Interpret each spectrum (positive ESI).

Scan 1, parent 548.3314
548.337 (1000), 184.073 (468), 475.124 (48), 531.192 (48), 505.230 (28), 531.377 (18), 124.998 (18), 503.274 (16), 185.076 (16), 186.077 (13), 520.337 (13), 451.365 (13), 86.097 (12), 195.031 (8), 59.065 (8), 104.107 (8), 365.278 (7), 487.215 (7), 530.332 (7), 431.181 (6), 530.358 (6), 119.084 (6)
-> Ion formula probably C27H51NO8P+. Confidence 0.82. RT = 86 s.
Assigned peaks: 548.337: C27H51NO8P+ precursor; 184.073: C5H15NO4P+

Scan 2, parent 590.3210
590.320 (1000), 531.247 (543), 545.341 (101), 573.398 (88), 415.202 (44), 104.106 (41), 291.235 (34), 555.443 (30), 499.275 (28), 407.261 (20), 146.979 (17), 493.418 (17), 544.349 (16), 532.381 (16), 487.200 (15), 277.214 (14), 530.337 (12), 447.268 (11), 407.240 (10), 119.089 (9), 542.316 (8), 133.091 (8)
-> Probably LPC 22:6, C30H50NO7P, as [M+Na]+. Confidence 0.71. RT = 81 s.
Assigned peaks: 590.320: C30H50NNaO7P+ precursor; 531.247: C27H41NaO7P+ loss of C3H9N; 415.202: C22H33NaO4P+; 104.106: C5H14NO+

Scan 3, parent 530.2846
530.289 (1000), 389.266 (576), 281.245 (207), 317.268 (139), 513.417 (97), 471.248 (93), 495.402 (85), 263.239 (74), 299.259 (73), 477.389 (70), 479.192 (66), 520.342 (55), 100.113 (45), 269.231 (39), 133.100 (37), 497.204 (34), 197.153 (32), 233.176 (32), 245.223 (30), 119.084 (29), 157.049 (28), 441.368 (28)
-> Neutral losses: C2H8NO4P to 389.266. Low-mass fragments fit 100.113 C6H14N+. No formula scored well. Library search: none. RT = 86 s

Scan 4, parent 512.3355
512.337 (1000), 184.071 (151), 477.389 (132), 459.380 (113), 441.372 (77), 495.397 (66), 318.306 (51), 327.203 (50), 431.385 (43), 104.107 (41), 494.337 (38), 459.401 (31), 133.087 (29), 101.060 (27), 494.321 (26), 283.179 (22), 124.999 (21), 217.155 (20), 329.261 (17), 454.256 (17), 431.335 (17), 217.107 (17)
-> Ion formula C24H51NO8P+; adduct and structure open. A better scan would help confirm this. RT = 75 s

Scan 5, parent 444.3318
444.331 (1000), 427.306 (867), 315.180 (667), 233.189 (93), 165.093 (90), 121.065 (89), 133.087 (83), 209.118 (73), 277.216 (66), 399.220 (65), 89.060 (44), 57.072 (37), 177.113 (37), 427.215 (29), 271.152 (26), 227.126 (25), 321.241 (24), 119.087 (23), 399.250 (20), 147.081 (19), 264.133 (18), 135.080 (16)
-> [M+NH4]+ of C24H42O6, probably CC(C)(C)CC(C)(C)c1ccc(OCCOCCOCCOCCOCCO)cc1. Class: Benzene and substituted derivatives. Confidence 0.77. RT = 75 s.
Assigned peaks: 444.331: C24H46NO6+ precursor; 427.306: C24H43O6+ loss of NH3; 315.180: C16H27O6+; 209.118: C12H17O3+; 121.065: C8H9O+
Ranked candidates for C24H42O6 [M+NH4]+: CC(C)(C)CC(C)(C)c1ccc(OCCOCCOCCOCCOCCO)cc1 77%; other 23%

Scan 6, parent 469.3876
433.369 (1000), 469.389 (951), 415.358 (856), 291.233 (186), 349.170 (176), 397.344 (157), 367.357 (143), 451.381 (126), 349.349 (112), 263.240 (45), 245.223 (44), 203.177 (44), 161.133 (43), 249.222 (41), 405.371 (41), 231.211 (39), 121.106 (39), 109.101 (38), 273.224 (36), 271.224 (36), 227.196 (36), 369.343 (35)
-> Likely formula C28H52O5 ([M+H]+, ion C28H53O5+). Confidence 0.85. RT = 92 s.
Assigned peaks: 469.389: C28H53O5+ precursor; 451.381: C28H51O4+ loss of H2O; 433.369: C28H49O3+ loss of 2 H2O; 415.358: C28H47O2+ loss of 3 H2O; 405.371: C27H49O2+ loss of CH2O2 + H2O; 367.357: C24H47O2+; 349.349: C24H45O+; 249.222: C17H29O+; 161.133: C12H17+

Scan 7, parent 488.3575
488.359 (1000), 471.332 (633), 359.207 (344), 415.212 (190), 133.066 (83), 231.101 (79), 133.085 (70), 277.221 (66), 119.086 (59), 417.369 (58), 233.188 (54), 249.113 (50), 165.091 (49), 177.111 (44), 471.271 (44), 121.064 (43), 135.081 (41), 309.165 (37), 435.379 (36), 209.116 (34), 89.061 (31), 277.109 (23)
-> [M+NH4]+ of C26H46O7, probably CC(C)(C)CC(C)(C)c1ccc(OCCOCCOCCOCCOCCOCCO)cc1. Class: Benzene and substituted derivatives. Confidence 0.76. RT = 74 s.
Assigned peaks: 488.359: C26H50NO7+ precursor; 471.332: C26H47O7+ loss of NH3; 359.207: C18H31O7+; 249.113: C14H17O4+; 231.101: C14H15O3+; 165.091: C10H13O2+; 135.081: C9H11O+; 133.066: C9H9O+; 119.086: C9H11+
Ranked candidates for C26H46O7 [M+NH4]+: CC(C)(C)CC(C)(C)c1ccc(OCCOCCOCCOCCOCCOCCO)cc1 76%; other 24%

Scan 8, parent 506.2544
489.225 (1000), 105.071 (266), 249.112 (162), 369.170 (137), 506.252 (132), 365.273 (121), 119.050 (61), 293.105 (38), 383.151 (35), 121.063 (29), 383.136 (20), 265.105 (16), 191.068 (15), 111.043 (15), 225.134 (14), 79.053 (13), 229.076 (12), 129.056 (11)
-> Ion formula probably C30H36NO6+. Confidence 0.57. RT = 93 s.
Assigned peaks: 506.252: C30H36NO6+ precursor; 489.225: C30H33O6+ loss of NH3; 369.170: C22H25O5+; 249.112: C14H17O4+; 119.050: C8H7O+; 105.071: C8H9+

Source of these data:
Method: positive mode
Run type: pooled QC
Title: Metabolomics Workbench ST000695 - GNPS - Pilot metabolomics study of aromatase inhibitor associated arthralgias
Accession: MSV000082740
